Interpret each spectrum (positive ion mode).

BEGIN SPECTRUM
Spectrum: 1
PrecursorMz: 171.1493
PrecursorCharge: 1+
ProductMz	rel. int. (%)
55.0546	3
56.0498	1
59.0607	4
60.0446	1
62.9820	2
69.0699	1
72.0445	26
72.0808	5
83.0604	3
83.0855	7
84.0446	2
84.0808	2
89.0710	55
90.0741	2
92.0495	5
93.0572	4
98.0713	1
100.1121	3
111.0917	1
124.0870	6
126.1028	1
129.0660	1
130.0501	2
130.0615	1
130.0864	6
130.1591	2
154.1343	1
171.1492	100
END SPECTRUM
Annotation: C9H19N2O+; most likely C9H18N2O as [M+H]+. No structure assigned. Eluted at 11.4 min.
Peak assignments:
- m/z 55.0546 C4H7+
- m/z 59.0607 C2H7N2+
- m/z 72.0445 C3H6NO+ (C6H13N lost)
- m/z 72.0808 C4H10N+ (C5H9NO lost)
- m/z 83.0604 C4H7N2+ (C5H12O lost)
- m/z 83.0855 C6H11+ (C3H8N2O lost)
- m/z 84.0446 C4H6NO+ (C5H13N lost)
- m/z 89.0710 C3H9N2O+ (C6H10 lost)
- m/z 92.0495 C6H6N+ (C3H13NO lost)
- m/z 100.1121 C6H14N+ (C3H5NO lost)
- m/z 171.1492 C9H19N2O+ (precursor)
Possible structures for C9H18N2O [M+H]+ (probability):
- 3-Cyclohexyl-1,1-dimethylurea, CN(C)C(=O)NC1CCCCC1, p=0.13
- none of these, p=0.87

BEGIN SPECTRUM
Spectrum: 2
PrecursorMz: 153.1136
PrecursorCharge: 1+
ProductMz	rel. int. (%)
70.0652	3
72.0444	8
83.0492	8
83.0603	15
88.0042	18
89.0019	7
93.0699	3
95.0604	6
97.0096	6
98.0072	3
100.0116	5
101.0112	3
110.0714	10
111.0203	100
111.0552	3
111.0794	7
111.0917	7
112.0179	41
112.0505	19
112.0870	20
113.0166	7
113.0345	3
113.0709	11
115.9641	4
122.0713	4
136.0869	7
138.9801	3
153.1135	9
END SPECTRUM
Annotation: Composition C7H13N4+; not identified further. Some main peaks are unassigned, so the spectrum may be mixed. Eluted at 11.4 min.

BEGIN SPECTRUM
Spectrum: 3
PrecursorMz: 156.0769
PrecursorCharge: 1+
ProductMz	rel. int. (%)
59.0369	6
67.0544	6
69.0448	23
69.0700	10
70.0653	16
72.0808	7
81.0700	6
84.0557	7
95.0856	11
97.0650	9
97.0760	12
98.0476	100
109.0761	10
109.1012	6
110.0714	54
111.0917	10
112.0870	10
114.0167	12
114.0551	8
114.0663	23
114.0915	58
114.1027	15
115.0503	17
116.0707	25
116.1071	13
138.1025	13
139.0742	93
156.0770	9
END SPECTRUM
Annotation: C6H10N3O2+; most likely C6H9N3O2 as [M+H]+. No structure assigned. Eluted at 11.4 min.
Peak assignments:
- m/z 67.0544 C5H7+ (CH3N3O2 lost)
- m/z 69.0448 C3H5N2+ (C3H5NO2 lost)
- m/z 69.0700 C5H9+ (CHN3O2 lost)
- m/z 70.0653 C4H8N+ (C2H2N2O2 lost)
- m/z 72.0808 C4H10N+ (C2N2O2 lost)
- m/z 84.0557 C3H6N3+ (C3H4O2 lost)
- m/z 97.0760 C5H9N2+ (CHNO2 lost)
- m/z 110.0714 C5H8N3+ (CH2O2 lost)
- m/z 112.0870 C5H10N3+ (CO2 lost)
- m/z 114.0551 C5H8NO2+ (CH2N2 lost)
- m/z 114.0663 C4H8N3O+ (C2H2O lost)
- m/z 115.0503 C4H7N2O2+ (C2H3N lost)
- m/z 116.0707 C5H10NO2+ (CN2 lost)
- m/z 139.0742 C6H9N3O+•
- m/z 156.0770 C6H10N3O2+ (precursor)
Possible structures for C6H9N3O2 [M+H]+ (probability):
- histidine, NC(Cc1c[nH]cn1)C(=O)O, p=0.44
- none of these, p=0.56

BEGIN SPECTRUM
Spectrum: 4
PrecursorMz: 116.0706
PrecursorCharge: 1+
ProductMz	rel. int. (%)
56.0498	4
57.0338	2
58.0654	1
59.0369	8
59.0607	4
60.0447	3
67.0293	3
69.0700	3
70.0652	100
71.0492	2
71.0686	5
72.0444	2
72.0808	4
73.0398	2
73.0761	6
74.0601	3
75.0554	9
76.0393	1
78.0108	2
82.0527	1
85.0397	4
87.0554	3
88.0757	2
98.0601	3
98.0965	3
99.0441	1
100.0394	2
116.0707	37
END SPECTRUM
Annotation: [M+H]+ of C5H9NO2; best candidate, uncertain: Proline, O=C(O)C1CCCN1. Eluted at 11.4 min.
Peak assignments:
- m/z 70.0652 C4H8N+ (CH2O2 lost)
- m/z 116.0707 C5H10NO2+ (precursor)
Possible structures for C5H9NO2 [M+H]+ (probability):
- Proline, O=C(O)C1CCCN1, p=0.65
- 2-(prop-1-enylamino)acetic acid, CC=CNCC(=O)O, p=0.05
- none of these, p=0.30

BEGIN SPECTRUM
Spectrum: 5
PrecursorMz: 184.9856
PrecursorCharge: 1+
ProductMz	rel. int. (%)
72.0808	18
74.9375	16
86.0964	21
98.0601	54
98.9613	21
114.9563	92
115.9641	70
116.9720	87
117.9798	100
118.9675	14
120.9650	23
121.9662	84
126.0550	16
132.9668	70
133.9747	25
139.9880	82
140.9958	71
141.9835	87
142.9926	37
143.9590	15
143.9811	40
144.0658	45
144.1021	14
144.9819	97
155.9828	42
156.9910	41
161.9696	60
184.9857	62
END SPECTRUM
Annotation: Reads as inorganic or metal-containing ion. Eluted at 11.3 min.

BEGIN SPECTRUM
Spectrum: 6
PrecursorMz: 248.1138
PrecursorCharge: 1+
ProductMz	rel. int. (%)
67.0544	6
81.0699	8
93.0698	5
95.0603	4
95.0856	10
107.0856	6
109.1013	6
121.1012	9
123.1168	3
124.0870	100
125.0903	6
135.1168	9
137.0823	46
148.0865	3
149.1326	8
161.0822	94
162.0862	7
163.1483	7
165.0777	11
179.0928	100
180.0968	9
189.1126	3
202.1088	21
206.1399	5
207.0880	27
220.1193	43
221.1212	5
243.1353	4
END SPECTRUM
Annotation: Tentative composition C11H14N5O2+. Eluted at 11.3 min.
Peak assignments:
- m/z 67.0544 C5H7+
- m/z 81.0699 C6H9+
- m/z 93.0698 C7H9+
- m/z 95.0603 C5H7N2+
- m/z 95.0856 C7H11+
- m/z 107.0856 C8H11+
- m/z 109.1013 C8H13+
- m/z 124.0870 C6H10N3+
- m/z 137.0823 C6H9N4+
- m/z 161.0822 C8H9N4+ (C3H5NO2 lost)
- m/z 165.0777 C7H9N4O+ (C4H5NO lost)
- m/z 179.0928 C8H11N4O+ (C3H3NO lost)
- m/z 202.1088 C10H12N5+ (CH2O2 lost)
- m/z 207.0880 C9H11N4O2+ (C2H3N lost)
- m/z 220.1193 C10H14N5O+ (CO lost)

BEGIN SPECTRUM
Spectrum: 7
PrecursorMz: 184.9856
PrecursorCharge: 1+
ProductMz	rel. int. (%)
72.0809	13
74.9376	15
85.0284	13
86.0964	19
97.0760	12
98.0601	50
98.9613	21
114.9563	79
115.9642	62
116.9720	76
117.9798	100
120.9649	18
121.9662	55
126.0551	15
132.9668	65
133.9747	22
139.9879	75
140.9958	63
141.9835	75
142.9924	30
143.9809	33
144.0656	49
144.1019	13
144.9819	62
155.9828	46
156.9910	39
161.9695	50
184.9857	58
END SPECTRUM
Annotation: Reads as inorganic or metal-containing ion. A better scan would help confirm this. Eluted at 11.4 min.

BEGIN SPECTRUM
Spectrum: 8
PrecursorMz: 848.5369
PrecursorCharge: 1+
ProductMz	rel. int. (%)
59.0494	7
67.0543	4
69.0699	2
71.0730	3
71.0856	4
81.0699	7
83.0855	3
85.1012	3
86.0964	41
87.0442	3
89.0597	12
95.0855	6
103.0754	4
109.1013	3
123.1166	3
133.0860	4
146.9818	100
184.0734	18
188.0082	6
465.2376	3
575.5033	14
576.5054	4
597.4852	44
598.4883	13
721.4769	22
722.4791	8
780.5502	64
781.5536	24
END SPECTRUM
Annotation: Low-mass fragments fit 95.0855 C7H11+, 89.0597 C4H9O2+, 86.0964 C5H12N+, 81.0699 C6H9+, 59.0494 C3H7O+. Eluted at 11.3 min.

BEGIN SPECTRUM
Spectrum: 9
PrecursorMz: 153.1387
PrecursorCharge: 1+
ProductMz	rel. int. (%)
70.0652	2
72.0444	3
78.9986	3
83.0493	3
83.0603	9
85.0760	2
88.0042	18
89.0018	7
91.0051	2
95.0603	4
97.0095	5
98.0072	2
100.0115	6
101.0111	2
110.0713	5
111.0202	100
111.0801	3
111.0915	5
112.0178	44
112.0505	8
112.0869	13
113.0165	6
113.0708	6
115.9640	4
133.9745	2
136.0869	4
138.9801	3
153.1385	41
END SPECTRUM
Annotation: Composition C9H17N2+; not identified further. Another ion of the same compound would help confirm this. Some main peaks are unassigned, so the spectrum may be mixed. Eluted at 11.3 min.

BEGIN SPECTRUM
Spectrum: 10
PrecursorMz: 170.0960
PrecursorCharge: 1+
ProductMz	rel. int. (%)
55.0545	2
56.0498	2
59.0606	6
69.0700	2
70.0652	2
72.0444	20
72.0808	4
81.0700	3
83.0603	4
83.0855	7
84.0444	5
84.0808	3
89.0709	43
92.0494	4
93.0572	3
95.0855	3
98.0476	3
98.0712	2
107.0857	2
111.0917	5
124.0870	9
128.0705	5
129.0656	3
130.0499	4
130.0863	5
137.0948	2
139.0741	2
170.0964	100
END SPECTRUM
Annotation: Tentative composition C12H12N+. Eluted at 11.3 min.

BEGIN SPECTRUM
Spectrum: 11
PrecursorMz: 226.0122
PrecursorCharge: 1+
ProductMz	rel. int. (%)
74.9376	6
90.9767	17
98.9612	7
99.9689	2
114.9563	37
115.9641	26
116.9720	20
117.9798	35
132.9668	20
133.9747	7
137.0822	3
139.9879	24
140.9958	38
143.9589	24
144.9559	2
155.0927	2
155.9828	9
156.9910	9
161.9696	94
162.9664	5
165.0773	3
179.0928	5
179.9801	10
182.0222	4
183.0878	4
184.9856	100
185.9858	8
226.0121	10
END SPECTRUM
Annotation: Reads as inorganic or metal-containing ion. Eluted at 11.4 min.

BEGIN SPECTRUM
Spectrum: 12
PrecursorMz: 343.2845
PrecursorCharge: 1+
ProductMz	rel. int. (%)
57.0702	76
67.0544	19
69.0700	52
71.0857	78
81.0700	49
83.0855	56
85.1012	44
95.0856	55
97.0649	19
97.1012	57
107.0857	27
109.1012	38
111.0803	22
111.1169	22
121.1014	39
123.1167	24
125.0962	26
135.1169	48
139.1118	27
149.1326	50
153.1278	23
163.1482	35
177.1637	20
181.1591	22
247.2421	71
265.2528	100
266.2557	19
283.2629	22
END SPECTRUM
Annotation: Tentatively 9-acetyloxyoctadecanoic acid, CCCCCCCCCC(CCCCCCCC(=O)O)OC(C)=O or a related isomer (C20H38O4, [M+H]+). Class: Fatty Acyls. Eluted at 11.4 min.
Peak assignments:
- m/z 57.0702 C4H9+
- m/z 67.0544 C5H7+
- m/z 69.0700 C5H9+
- m/z 71.0857 C5H11+
- m/z 81.0700 C6H9+
- m/z 83.0855 C6H11+
- m/z 85.1012 C6H13+
- m/z 95.0856 C7H11+
- m/z 97.0649 C6H9O+
- m/z 97.1012 C7H13+
- m/z 107.0857 C8H11+
- m/z 109.1012 C8H13+
- m/z 111.0803 C7H11O+
- m/z 111.1169 C8H15+
- m/z 121.1014 C9H13+
- m/z 123.1167 C9H15+
- m/z 125.0962 C8H13O+
- m/z 135.1169 C10H15+
- m/z 139.1118 C9H15O+
- m/z 149.1326 C11H17+
- m/z 153.1278 C10H17O+
- m/z 163.1482 C12H19+
- m/z 177.1637 C13H21+
- m/z 181.1591 C12H21O+
- m/z 247.2421 C18H31+ (C2H8O4 lost)
- m/z 265.2528 C18H33O+ (C2H6O3 lost)
- m/z 283.2629 C18H35O2+ (C2H4O2 lost)
Possible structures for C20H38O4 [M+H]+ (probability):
- 9-acetyloxyoctadecanoic acid, CCCCCCCCCC(CCCCCCCC(=O)O)OC(C)=O, p=0.05
- 12-acetyloxyoctadecanoic acid, CCCCCCC(CCCCCCCCCCC(=O)O)OC(C)=O, p=0.05
- 8-acetyloxyoctadecanoic acid, CCCCCCCCCCC(CCCCCCC(=O)O)OC(C)=O, p=0.05
- 10-acetyloxyoctadecanoic acid, CCCCCCCCC(CCCCCCCCC(=O)O)OC(C)=O, p=0.03
- none of these, p=0.82

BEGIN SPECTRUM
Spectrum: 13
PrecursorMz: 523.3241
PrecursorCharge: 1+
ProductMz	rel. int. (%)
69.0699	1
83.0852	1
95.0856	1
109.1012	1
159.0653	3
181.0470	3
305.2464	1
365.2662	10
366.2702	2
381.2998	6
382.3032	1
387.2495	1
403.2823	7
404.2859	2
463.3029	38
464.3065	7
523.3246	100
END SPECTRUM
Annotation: Tentatively 2,3-diacetyloxypropyl 12-acetyloxyoctadecanoate, CCCCCCC(CCCCCCCCCCC(=O)OCC(COC(C)=O)OC(C)=O)OC(C)=O or a related isomer (C27H48O8, [M+Na]+). Eluted at 11.3 min.
Peak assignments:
- m/z 159.0653 C7H11O4+
- m/z 181.0470 C7H10NaO4+
- m/z 365.2662 C20H38NaO4+
- m/z 381.2998 C23H41O4+
- m/z 403.2823 C23H40NaO4+
- m/z 463.3029 C25H44NaO6+ (C2H4O2 lost)
- m/z 523.3246 C27H48NaO8+ (precursor)
Possible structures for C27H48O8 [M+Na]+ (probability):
- 2,3-diacetyloxypropyl 12-acetyloxyoctadecanoate, CCCCCCC(CCCCCCCCCCC(=O)OCC(COC(C)=O)OC(C)=O)OC(C)=O, p=0.32
- 1,3-diacetyloxypropan-2-yl 12-acetyloxyoctadecanoate, CCCCCCC(CCCCCCCCCCC(=O)OC(COC(C)=O)COC(C)=O)OC(C)=O, p=0.07
- CCCCCCCC(CCCCCCCCCC(=O)OCC(COC(C)=O)OC(C)=O)OC(C)=O, p=0.06
- 2,3-diacetyloxypropyl 3-acetyloxyoctadecanoate, CCCCCCCCCCCCCCCC(CC(=O)OCC(COC(C)=O)OC(C)=O)OC(C)=O, p=0.03
- none of these, p=0.52

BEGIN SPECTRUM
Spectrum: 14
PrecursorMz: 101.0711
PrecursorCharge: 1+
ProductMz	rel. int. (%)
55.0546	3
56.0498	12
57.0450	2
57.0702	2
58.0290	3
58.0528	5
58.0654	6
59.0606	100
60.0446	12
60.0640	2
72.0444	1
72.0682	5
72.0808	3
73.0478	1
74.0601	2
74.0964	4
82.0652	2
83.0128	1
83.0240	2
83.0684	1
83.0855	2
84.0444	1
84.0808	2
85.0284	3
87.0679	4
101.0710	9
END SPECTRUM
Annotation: C4H9N2O+; most likely C4H8N2O as [M+H]+. No structure assigned. Eluted at 11.3 min.
Peak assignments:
- m/z 56.0498 C3H6N+ (CH3NO lost)
- m/z 58.0654 C3H8N+ (HNCO lost)
- m/z 59.0606 C2H7N2+ (C2H2O lost)
- m/z 60.0446 C2H6NO+ (C2H3N lost)
- m/z 101.0710 C4H9N2O+ (precursor)

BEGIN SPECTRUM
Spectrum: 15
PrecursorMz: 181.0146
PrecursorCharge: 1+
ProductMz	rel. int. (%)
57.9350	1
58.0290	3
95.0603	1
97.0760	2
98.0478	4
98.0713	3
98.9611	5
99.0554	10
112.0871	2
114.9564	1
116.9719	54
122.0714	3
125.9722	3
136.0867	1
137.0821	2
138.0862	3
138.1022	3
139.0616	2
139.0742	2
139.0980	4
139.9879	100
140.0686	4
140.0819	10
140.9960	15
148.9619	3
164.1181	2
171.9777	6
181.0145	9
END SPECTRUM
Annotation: Probably not a sample metabolite as such: nickel adduct ion, NiC6H9N3+. Eluted at 11.3 min.

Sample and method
Organism or sample type: Baboon
MS platform: Q Exactive
Preparation in this study: Polar C18 column, positive polarity, Q Exactive Plus, data-dependent MS2.
Study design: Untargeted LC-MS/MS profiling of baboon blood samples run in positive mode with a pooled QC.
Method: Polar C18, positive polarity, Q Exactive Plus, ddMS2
Material: blood
Study: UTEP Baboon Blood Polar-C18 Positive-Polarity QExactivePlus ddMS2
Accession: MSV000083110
